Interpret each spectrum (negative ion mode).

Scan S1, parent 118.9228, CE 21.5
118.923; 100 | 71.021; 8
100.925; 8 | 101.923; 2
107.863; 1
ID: Reads as inorganic or metal-containing ion. Estimated probability 0.80. The spectrum may be mixed. tR 36.7 min.

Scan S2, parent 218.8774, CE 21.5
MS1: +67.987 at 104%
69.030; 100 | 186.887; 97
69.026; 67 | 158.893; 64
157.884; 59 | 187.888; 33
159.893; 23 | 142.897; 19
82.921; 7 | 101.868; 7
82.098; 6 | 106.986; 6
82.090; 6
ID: Reads as inorganic or metal-containing ion. Estimated probability 0.80. tR 36.7 min.

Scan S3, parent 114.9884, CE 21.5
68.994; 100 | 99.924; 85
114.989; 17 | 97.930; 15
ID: Reads as inorganic or metal-containing ion. This scan alone may not settle the call. Estimated probability 0.78. The spectrum may be mixed. tR 36.7 min.

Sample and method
Sample origin: Solanum lycopersicum
Mass spectrometer: Thermo Q Exactive Plus Orbitrap
Method: C30 reversed phase, negative mode
Material: roots
Treatment: hypoxia (48 h waterlogging)
Strain: Moneymaker
Extract: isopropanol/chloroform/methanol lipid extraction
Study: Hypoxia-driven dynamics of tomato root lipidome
